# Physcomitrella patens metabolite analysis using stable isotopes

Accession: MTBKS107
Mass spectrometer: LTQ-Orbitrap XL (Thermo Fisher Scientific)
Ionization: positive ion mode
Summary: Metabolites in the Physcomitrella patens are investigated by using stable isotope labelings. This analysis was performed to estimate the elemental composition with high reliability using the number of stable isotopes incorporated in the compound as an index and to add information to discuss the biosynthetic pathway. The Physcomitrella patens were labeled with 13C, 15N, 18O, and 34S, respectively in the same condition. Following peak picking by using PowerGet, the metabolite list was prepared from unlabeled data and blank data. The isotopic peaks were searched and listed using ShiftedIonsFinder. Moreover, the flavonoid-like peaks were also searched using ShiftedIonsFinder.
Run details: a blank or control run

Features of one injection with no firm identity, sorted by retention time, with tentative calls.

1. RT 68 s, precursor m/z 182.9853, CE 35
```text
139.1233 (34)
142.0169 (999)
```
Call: Reads as inorganic or metal-containing ion. This scan alone may not settle the call. (p = 0.78)

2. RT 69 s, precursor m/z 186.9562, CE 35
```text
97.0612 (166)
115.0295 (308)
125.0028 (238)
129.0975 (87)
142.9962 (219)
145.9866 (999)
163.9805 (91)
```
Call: Reads as inorganic or metal-containing ion. This scan alone may not settle the call. (p = 0.78)

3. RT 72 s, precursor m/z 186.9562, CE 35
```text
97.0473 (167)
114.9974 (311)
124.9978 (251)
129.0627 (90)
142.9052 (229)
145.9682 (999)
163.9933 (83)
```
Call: Reads as inorganic or metal-containing ion. (p = 0.80)

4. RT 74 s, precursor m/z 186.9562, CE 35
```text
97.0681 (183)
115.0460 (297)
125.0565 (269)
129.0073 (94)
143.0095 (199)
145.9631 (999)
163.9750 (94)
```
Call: Reads as inorganic or metal-containing ion. This scan alone may not settle the call. (p = 0.78)

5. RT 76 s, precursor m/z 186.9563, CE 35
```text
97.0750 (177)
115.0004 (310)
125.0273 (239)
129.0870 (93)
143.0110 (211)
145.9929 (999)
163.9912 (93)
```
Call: Reads as inorganic or metal-containing ion. This scan alone may not settle the call. (p = 0.78)

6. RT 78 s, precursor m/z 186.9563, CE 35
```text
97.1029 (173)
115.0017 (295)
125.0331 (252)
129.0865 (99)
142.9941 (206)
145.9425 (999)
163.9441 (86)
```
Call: Reads as inorganic or metal-containing ion. This scan alone may not settle the call. (p = 0.78)

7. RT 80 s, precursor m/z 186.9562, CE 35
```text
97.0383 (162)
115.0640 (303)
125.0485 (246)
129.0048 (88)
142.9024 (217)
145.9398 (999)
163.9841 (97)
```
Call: Reads as inorganic or metal-containing ion. This scan alone may not settle the call. (p = 0.78)

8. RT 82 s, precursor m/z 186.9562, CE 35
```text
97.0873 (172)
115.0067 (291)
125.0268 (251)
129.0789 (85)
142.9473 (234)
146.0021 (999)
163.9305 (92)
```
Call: Reads as inorganic or metal-containing ion. This scan alone may not settle the call. (p = 0.78)

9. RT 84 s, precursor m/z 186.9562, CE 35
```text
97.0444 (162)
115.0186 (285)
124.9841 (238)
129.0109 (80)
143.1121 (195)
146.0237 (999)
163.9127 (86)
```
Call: Reads as inorganic or metal-containing ion. This scan alone may not settle the call. (p = 0.78)

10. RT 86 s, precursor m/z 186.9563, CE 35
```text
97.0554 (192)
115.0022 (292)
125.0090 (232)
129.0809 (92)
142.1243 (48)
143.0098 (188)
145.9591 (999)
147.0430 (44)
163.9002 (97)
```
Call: Reads as inorganic or metal-containing ion. This scan alone may not settle the call. (p = 0.78)

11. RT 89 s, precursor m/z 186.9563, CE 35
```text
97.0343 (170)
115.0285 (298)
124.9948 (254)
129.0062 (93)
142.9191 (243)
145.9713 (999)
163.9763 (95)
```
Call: Reads as inorganic or metal-containing ion. This scan alone may not settle the call. (p = 0.78)

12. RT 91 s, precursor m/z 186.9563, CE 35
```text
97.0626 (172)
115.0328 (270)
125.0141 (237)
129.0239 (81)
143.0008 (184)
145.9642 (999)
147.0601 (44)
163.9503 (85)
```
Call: Reads as inorganic or metal-containing ion. This scan alone may not settle the call. (p = 0.78)

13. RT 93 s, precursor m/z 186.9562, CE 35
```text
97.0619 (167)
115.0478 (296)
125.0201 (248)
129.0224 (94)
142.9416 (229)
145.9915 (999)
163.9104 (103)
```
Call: Reads as inorganic or metal-containing ion. This scan alone may not settle the call. (p = 0.78)

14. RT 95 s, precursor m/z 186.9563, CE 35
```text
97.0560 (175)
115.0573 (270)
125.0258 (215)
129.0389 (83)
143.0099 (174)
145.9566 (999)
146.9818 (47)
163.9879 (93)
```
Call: Reads as inorganic or metal-containing ion. This scan alone may not settle the call. (p = 0.78)

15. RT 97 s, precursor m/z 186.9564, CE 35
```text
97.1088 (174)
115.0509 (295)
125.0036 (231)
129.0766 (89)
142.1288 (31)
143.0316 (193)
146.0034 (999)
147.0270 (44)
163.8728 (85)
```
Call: Reads as inorganic or metal-containing ion. This scan alone may not settle the call. (p = 0.78)

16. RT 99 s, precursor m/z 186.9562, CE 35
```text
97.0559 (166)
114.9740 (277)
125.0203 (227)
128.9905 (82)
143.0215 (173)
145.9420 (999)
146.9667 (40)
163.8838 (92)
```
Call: Reads as inorganic or metal-containing ion. This scan alone may not settle the call. (p = 0.78)

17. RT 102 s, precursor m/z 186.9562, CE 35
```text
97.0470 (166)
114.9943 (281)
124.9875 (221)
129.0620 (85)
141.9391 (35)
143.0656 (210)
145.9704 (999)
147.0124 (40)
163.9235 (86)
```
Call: Reads as inorganic or metal-containing ion. (p = 0.80)

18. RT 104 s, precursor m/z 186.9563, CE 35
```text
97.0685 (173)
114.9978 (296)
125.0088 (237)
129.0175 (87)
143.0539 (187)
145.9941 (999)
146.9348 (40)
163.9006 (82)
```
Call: Reads as inorganic or metal-containing ion. This scan alone may not settle the call. (p = 0.78)

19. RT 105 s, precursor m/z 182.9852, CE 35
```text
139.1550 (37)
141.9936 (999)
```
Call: Reads as inorganic or metal-containing ion. This scan alone may not settle the call. (p = 0.78)

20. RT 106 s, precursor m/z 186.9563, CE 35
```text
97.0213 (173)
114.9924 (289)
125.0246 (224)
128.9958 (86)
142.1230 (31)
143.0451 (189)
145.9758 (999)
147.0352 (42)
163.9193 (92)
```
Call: Reads as inorganic or metal-containing ion. This scan alone may not settle the call. (p = 0.78)

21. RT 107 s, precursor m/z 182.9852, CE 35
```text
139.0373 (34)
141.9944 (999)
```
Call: Reads as inorganic or metal-containing ion. This scan alone may not settle the call. (p = 0.78)

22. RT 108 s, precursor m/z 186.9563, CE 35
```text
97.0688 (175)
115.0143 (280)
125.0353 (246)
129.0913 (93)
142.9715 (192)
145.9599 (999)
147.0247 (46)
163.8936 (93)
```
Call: Reads as inorganic or metal-containing ion. This scan alone may not settle the call. (p = 0.78)

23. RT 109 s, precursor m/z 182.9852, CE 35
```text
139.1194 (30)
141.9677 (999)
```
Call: Reads as inorganic or metal-containing ion. This scan alone may not settle the call. (p = 0.78)

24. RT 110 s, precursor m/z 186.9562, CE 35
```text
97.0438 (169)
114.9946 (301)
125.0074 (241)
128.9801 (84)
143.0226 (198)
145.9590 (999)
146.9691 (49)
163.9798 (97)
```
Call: Reads as inorganic or metal-containing ion. This scan alone may not settle the call. (p = 0.78)

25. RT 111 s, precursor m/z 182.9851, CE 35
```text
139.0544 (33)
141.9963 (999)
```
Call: Reads as inorganic or metal-containing ion. This scan alone may not settle the call. (p = 0.78)

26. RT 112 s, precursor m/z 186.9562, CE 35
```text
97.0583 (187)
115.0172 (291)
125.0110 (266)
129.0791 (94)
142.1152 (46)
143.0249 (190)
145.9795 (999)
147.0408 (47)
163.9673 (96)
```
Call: Reads as inorganic or metal-containing ion. This scan alone may not settle the call. (p = 0.78)

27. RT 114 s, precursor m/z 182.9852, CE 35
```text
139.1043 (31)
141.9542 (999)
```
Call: Reads as inorganic or metal-containing ion. This scan alone may not settle the call. (p = 0.78)

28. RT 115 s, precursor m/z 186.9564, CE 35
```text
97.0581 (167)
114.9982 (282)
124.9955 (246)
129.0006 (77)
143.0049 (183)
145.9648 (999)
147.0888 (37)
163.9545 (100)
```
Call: Reads as inorganic or metal-containing ion. (p = 0.80)

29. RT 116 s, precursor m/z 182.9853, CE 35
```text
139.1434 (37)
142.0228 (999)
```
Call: Reads as inorganic or metal-containing ion. This scan alone may not settle the call. (p = 0.78)
